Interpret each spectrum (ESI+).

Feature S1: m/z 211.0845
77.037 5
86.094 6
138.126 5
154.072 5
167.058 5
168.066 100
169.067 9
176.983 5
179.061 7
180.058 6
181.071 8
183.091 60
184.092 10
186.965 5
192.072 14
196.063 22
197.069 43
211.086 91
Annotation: [M+H]+ of C13H10N2O, probably Pyocyanin, C[n+]1c2ccccc2nc2c([O-])cccc21. Likely class: Diazanaphthalenes. Retention time: 2.0 min.
Annotated peaks: 77.037 C6H5+ phenyl; 179.061 C12H7N2+ (CH4O lost); 183.091 C12H11N2+ (CO lost); 197.069 C12H9N2O+ (CH2 lost); 211.086 C13H11N2O+ precursor
Structure candidates for C13H10N2O [M+H]+, most likely first: 0.87 Pyocyanin, C[n+]1c2ccccc2nc2c([O-])cccc21; 0.13 other

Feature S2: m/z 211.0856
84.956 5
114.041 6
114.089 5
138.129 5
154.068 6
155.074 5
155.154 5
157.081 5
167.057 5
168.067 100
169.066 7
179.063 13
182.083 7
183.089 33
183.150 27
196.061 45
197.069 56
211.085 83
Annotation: [M+H]+ of C13H10N2O, probably Pyocyanin, C[n+]1c2ccccc2nc2c([O-])cccc21. Likely class: Diazanaphthalenes. Retention time: 2.0 min.
Annotated peaks: 169.066 C12H9O+ (CH2N2 lost); 197.069 C12H9N2O+ (CH2 lost); 211.085 C13H11N2O+ precursor
Structure candidates for C13H10N2O [M+H]+, most likely first: 0.86 Pyocyanin, C[n+]1c2ccccc2nc2c([O-])cccc21; 0.14 other

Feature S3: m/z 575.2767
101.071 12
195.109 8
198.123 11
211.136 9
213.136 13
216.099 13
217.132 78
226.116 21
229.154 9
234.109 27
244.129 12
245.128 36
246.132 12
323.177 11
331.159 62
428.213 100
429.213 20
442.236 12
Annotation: [M+H]+ of C27H38N6O8; probably NC(=O)CCC(NC(=O)C1CCCN1C(=O)C1CCCN1C(=O)C(N)Cc1ccccc1)C(=O)NC(CO)C(=O)O or a near isomer. Likely class: Polypeptides. Retention time: 2.2 min.
Annotated peaks: 101.071 C4H9N2O+; 195.109 C5H15N4O4+; 198.123 C9H16N3O2+; 229.154 C11H21N2O3+; 234.109 C8H16N3O5+; 244.129 C10H18N3O4+; 245.128 C14H17N2O2+; 442.236 C24H32N3O5+ (C3H7N3O3 lost)
Structure candidates for C27H38N6O8 [M+H]+, most likely first: 0.73 NC(=O)CCC(NC(=O)C1CCCN1C(=O)C1CCCN1C(=O)C(N)Cc1ccccc1)C(=O)NC(CO)C(=O)O; 0.27 other

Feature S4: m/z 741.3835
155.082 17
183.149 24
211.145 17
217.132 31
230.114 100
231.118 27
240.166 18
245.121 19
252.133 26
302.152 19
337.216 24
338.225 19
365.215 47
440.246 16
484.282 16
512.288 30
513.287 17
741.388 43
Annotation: Ion formula probably C37H53N6O10+. This ion alone may not settle the call. Retention time: 2.6 min.
Annotated peaks: 155.082 C7H11N2O2+; 183.149 C10H19N2O+; 211.145 C11H19N2O2+; 230.114 C9H16N3O4+; 240.166 C7H22N5O4+; 741.388 C37H53N6O10+ precursor

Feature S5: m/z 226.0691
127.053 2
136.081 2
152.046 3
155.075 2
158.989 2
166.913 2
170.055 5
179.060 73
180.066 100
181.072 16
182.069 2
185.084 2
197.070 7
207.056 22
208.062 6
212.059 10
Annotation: [M+H]+ of C13H8N2O2, probably phenazine-1-carboxylic acid, O=C(O)c1cccc2nc3ccccc3nc12. Likely class: Diazanaphthalenes. The selected precursor is its M+1 isotope peak. Retention time: 3.5 min.

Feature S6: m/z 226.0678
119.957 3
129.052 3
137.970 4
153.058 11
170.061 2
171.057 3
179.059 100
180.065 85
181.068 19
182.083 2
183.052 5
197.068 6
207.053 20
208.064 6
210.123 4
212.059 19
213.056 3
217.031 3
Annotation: [M+H]+ of C13H8N2O2; best candidate, uncertain: phenazine-1-carboxylic acid, O=C(O)c1cccc2nc3ccccc3nc12. The selected precursor is its M+1 isotope peak. Retention time: 3.6 min.

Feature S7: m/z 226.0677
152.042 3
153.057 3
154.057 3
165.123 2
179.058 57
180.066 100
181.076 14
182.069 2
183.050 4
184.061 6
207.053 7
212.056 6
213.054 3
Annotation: [M+H]+ of C13H8N2O2, probably phenazine-1-carboxylic acid, O=C(O)c1cccc2nc3ccccc3nc12. The selected precursor is its M+1 isotope peak. Retention time: 3.8 min.

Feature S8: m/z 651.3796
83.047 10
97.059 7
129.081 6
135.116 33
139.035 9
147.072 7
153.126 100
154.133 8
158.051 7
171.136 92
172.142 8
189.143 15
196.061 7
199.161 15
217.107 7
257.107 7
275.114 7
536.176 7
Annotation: Ion formula probably C35H55O11+. A better scan would help confirm this. Retention time: 4.7 min.
Annotated peaks: 135.116 C10H15+; 153.126 C10H17O+; 171.136 C10H19O2+; 217.107 C10H17O5+; 275.114 C12H19O7+

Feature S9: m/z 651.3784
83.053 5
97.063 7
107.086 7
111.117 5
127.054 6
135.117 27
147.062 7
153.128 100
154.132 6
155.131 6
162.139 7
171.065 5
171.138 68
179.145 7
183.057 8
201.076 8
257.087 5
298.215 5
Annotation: Ion formula probably C35H55O11+. Retention time: 4.7 min.
Annotated peaks: 107.086 C8H11+; 111.117 C8H15+; 127.054 C10H7+; 135.117 C10H15+; 153.128 C10H17O+; 171.065 C8H11O4+; 171.138 C10H19O2+; 179.145 C12H19O+; 201.076 C9H13O5+; 257.087 C8H17O9+

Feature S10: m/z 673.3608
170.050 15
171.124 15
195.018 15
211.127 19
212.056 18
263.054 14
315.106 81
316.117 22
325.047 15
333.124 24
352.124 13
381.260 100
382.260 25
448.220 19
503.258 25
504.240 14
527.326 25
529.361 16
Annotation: Ion formula probably C35H54NaO11+. This ion alone may not settle the call. Retention time: 4.8 min.
Annotated peaks: 527.326 C28H47O9+ (C7H7NaO2 lost)

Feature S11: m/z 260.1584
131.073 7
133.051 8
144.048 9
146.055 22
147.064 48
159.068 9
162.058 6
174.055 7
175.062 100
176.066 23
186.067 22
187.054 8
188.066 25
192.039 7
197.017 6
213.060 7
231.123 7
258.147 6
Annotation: Reads as calcium adduct ion (CaC14H24N2+). Retention time: 4.8 min.

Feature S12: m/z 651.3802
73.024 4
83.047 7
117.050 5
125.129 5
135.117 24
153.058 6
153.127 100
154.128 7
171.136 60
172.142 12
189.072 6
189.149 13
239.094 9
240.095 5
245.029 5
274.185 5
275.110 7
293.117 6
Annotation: Ion formula probably C35H55O11+. A better scan would help confirm this. Retention time: 4.8 min.
Annotated peaks: 135.117 C10H15+; 153.127 C10H17O+; 171.136 C10H19O2+; 189.072 C15H9+; 189.149 C10H21O3+; 239.094 C12H15O5+; 245.029 C9H9O8+; 275.110 C12H19O7+; 293.117 C19H17O3+

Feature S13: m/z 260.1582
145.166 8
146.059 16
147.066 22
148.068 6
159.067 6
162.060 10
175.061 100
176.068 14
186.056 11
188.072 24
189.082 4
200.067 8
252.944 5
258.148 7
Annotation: Reads as calcium adduct ion (CaC14H24N2+). Retention time: 4.9 min.

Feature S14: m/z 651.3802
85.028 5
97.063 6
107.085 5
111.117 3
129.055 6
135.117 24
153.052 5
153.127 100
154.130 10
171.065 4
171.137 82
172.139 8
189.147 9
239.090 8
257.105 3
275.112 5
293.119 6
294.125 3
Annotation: Ion formula probably C35H55O11+. A better scan would help confirm this. Retention time: 4.9 min.
Annotated peaks: 85.028 C4H5O2+; 107.085 C8H11+; 129.055 C6H9O3+; 135.117 C10H15+; 153.127 C10H17O+; 171.137 C10H19O2+; 189.147 C10H21O3+; 239.090 C12H15O5+; 275.112 C12H19O7+; 293.119 C19H17O3+

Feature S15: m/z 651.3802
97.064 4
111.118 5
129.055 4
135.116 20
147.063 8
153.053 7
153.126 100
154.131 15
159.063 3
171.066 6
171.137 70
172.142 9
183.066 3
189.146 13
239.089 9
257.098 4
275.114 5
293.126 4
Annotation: Ion formula probably C35H55O11+. A better scan would help confirm this. Retention time: 4.9 min.
Annotated peaks: 97.064 C6H9O+; 111.118 C8H15+; 129.055 C6H9O3+; 135.116 C10H15+; 147.063 C6H11O4+; 153.126 C10H17O+; 171.066 C8H11O4+; 171.137 C10H19O2+; 239.089 C12H15O5+; 257.098 C19H13O+; 275.114 C12H19O7+; 293.126 C12H21O8+

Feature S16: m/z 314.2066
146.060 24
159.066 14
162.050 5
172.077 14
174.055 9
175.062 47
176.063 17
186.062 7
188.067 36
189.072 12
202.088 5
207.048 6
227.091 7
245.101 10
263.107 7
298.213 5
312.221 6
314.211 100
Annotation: Reads as magnesium adduct ion (MgC16H33NOCl+). Retention time: 5.1 min.

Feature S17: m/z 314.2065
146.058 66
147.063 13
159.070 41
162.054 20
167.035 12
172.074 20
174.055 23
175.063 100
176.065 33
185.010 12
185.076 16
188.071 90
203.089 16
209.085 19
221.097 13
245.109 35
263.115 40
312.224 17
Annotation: Reads as magnesium adduct ion (MgC16H33NOCl+). Retention time: 5.1 min.

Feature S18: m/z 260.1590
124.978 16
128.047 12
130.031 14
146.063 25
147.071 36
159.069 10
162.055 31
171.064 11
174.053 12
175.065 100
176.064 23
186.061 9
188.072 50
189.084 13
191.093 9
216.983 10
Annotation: Reads as calcium adduct ion (CaC14H24N2+). Retention time: 5.2 min.

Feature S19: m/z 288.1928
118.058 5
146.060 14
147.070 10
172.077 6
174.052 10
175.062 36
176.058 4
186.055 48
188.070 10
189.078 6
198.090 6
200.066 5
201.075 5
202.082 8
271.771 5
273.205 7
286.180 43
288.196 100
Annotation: The ion is C18H26NO2+. Retention time: 6.5 min.

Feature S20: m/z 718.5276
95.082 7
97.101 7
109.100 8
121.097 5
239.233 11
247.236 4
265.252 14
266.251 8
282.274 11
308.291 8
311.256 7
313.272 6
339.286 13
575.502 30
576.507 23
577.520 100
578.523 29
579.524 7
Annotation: Ion formula probably C39H75NO8P+. The selected precursor is its M+2 isotope peak. Retention time: 7.0 min.

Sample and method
Organism or sample type: Pseudomonas aeruginosa
MS platform: microTOF LC
Study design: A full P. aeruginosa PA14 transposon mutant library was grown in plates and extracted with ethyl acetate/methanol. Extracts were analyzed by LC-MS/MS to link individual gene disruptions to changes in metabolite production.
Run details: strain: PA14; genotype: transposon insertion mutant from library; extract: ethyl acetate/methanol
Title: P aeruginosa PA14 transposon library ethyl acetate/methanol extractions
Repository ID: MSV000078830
